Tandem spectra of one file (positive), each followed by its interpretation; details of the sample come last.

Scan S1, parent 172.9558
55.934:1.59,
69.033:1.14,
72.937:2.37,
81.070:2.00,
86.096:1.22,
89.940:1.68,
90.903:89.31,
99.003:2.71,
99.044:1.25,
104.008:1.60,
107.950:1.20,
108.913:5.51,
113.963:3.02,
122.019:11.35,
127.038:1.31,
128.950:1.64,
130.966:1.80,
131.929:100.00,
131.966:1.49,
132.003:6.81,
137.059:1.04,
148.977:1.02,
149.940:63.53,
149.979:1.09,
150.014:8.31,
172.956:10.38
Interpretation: Likely inorganic or metal-containing ion. Confidence 0.80. tR 384 s.

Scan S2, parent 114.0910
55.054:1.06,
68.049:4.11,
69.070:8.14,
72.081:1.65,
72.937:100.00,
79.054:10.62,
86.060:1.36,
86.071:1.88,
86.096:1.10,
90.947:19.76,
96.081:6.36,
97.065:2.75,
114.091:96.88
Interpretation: Ion formula probably C6H12NO+. tR 384 s.

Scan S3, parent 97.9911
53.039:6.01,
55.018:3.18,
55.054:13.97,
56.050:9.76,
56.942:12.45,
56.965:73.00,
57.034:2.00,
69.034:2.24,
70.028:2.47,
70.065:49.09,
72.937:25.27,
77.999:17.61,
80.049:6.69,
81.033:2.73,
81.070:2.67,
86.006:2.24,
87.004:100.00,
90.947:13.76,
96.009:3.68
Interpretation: Reads as magnesium adduct ion (MgC2H4NS+). Confidence 0.91. tR 384 s.

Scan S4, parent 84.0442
53.002:0.64,
55.054:1.82,
56.050:37.65 <C3H6N+ loss of CO>,
67.054:1.71,
69.057:0.62,
82.065:0.59,
84.044:100.00 <precursor>
Interpretation: C4H6NO+; most likely C4H5NO as [M+H]+. No structure assigned. Confidence 0.80. tR 385 s.

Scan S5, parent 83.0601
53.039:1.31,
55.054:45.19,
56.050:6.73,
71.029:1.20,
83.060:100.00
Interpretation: C4H7N2+; most likely C4H6N2 as [M+H]+. No structure assigned. tR 386 s.

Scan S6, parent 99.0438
53.002:1.83,
53.039:21.98 <C4H5+ loss of CH2O2>,
56.965:1.75,
57.034:7.40 <C3H5O+ loss of C2H2O>,
62.032:1.41,
69.033:100.00 <C4H5O+ loss of CH2O>,
71.013:1.62,
71.049:48.37 <C4H7O+ loss of CO>,
72.937:8.84,
77.998:10.11,
81.033:11.61 <C5H5O+ loss of H2O>,
81.070:2.20,
82.028:2.68,
82.065:2.30,
87.004:30.94,
88.004:6.96,
90.947:3.71,
99.044:92.02 <precursor>
Interpretation: Ion formula probably C5H7O2+. Confidence 0.64. tR 386 s.
Structure candidates, most likely first: 4-methylfuran-3-one, CC1=COCC1=O as [M+H]+, p=0.06; Levulinic acid, CC(=O)CCC(=O)O as [M+H-H2O]+, p=0.04; other, p=0.90

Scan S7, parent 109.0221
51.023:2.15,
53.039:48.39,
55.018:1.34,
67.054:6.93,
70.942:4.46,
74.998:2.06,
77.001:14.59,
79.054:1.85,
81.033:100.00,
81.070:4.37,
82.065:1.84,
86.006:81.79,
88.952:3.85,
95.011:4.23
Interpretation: Not annotated. tR 386 s.

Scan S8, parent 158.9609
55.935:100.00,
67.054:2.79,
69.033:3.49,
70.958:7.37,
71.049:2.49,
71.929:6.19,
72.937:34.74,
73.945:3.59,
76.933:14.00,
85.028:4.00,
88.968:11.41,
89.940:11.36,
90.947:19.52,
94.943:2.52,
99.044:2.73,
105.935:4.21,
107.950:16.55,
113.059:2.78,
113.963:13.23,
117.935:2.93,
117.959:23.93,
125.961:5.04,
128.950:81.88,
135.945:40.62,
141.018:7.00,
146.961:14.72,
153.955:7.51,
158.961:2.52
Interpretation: Likely inorganic or metal-containing ion. Confidence 0.80. tR 388 s.

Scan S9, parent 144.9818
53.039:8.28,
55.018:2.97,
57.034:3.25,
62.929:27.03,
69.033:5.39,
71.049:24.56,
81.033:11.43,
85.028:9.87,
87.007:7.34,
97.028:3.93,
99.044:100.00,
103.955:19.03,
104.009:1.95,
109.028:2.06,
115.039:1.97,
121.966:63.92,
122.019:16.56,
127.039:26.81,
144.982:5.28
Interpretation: No annotation. tR 389 s.

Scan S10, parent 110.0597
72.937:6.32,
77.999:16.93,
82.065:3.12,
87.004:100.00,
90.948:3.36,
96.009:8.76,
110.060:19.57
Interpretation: Ion formula probably C6H8NO+. Some main peaks are unassigned, so the spectrum may be mixed. tR 389 s.

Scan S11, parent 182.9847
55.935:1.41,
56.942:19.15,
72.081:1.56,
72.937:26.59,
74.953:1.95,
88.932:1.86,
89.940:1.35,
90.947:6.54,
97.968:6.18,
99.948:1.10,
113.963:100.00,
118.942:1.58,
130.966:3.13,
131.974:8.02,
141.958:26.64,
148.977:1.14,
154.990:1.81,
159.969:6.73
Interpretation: Likely inorganic or metal-containing ion. Confidence 0.80. tR 389 s.

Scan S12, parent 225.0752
67.054:27.98 <C5H7+>,
69.033:32.76 <C4H5O+>,
79.054:32.45 <C6H7+>,
81.033:45.65 <C5H5O+>,
81.070:26.51 <C6H9+>,
91.054:35.91 <C7H7+>,
95.049:35.82 <C6H7O+>,
95.085:27.78 <C7H11+>,
97.028:27.93 <C5H5O2+>,
105.070:44.56 <C8H9+>,
111.044:30.37 <C6H7O2+>,
111.984:39.01,
113.964:34.64,
116.966:29.91,
123.044:26.61 <C7H7O2+>,
127.039:40.97 <C6H7O3+ loss of C5H6O2>,
133.065:32.74 <C9H9O+ loss of C2H4O4>,
137.023:45.95 <C7H5O3+ loss of C4H8O2>,
137.059:32.96 <C8H9O2+ loss of C3H4O3>,
147.044:32.18 <C9H7O2+ loss of C2H6O3>,
161.059:66.75 <C10H9O2+ loss of CH2O2 + H2O>,
165.054:37.45 <C9H9O3+ loss of C2H4O2>,
179.070:42.60 <C10H11O3+ loss of CH2O2>,
189.054:32.23 <C11H9O3+ loss of 2 H2O>,
201.973:28.00,
206.976:50.44,
207.065:100.00 <C11H11O4+ loss of H2O>,
225.075:73.19 <precursor>
Interpretation: Tentatively Trinexapac, O=C1CC(C(=O)O)CC(=O)C1=C(O)C1CC1 (C11H12O5, [M+H]+). Confidence 0.55. tR 390 s.
Structure candidates for C11H12O5 [M+H]+, most likely first: Trinexapac, O=C1CC(C(=O)O)CC(=O)C1=C(O)C1CC1, p=0.55; Massarilactone H, C=C1OC(=O)C2=C1OC(C=CC)C(O)C2O, p=0.11; Eutypellin A, O=CC=CC=C1C(=O)OC(C=CCO)C1O, p=0.04; massarigenin D, C=C1OC(=O)C2(C(C)C=CC(=O)C2O)C1O, p=0.03; other, p=0.27

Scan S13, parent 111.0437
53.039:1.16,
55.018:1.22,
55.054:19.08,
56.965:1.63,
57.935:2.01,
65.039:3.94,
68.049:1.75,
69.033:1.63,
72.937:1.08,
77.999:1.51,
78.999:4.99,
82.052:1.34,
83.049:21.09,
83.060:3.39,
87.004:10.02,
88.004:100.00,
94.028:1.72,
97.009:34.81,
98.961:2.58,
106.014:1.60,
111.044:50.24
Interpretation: C6H7O2+; most likely C6H6O2 as [M+H]+. No structure assigned. Some main peaks are unassigned, so the spectrum may be mixed. tR 391 s.

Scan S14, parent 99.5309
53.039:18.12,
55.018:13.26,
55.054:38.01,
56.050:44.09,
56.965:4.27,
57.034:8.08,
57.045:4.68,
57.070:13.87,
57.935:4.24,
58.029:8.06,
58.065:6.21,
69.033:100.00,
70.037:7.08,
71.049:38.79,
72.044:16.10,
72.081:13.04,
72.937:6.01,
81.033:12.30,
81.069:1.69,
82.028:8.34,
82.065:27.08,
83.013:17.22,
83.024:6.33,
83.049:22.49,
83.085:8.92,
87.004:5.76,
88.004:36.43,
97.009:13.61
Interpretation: Not annotated. tR 391 s.

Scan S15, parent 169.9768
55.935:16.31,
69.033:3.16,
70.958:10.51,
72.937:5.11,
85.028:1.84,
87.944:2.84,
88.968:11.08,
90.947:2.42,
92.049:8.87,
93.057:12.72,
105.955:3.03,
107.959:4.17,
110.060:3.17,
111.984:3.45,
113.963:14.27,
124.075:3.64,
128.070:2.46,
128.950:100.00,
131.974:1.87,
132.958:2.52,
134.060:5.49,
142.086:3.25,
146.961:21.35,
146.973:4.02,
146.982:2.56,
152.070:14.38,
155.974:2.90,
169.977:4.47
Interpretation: Likely inorganic or metal-containing ion. Confidence 0.80. tR 391 s.

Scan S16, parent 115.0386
53.039:0.76,
55.018:2.51,
55.935:0.86,
57.034:0.72,
59.049:56.54 <C3H7O+ loss of C2O2>,
67.029:1.39,
69.033:16.20 <C4H5O+ loss of CH2O2>,
69.070:3.53,
70.065:6.07,
70.073:1.33,
70.958:1.42,
72.044:1.42,
72.937:16.03,
73.028:2.84 <C3H5O2+ loss of C2H2O>,
73.039:1.42,
73.937:8.02,
80.057:2.90,
87.044:66.36 <C4H7O2+ loss of CO>,
90.948:4.19,
91.948:2.07,
97.028:5.38 <C5H5O2+ loss of H2O>,
97.084:1.82,
115.039:100.00 <precursor>
Interpretation: C5H7O3+; most likely C5H6O3 as [M+H]+. No structure assigned. This scan alone may not settle the call. Confidence 0.85. tR 392 s.

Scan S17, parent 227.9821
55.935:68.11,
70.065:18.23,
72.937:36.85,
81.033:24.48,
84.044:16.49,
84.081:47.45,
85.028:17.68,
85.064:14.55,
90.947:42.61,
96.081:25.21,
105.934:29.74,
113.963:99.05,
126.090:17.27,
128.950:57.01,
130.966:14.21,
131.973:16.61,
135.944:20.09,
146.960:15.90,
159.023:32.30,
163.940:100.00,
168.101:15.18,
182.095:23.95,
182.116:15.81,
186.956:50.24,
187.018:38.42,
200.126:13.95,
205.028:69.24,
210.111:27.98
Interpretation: Reads as iron adduct ion (FeC6H8N2O4+). Confidence 0.84. tR 392 s.

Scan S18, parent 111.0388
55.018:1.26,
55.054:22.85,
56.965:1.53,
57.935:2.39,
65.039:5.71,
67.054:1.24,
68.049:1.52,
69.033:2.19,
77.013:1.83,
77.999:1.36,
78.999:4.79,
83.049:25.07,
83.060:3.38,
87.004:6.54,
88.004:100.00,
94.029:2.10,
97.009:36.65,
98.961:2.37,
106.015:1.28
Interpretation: No annotation. tR 393 s.

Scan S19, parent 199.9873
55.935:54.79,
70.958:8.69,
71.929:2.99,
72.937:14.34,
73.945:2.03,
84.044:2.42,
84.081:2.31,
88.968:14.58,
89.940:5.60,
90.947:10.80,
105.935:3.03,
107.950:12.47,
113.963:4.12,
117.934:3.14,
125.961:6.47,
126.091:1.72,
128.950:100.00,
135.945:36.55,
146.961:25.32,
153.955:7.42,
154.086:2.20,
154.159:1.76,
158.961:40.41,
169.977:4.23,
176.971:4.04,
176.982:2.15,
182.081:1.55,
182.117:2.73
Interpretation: Likely inorganic or metal-containing ion. Confidence 0.80. tR 393 s.

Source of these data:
Organism or sample type: Mus musculus
Acquired on: Q Exactive
Run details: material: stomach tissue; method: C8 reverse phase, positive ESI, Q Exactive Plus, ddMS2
Study: Mice GIMap Stomach Positive
Repository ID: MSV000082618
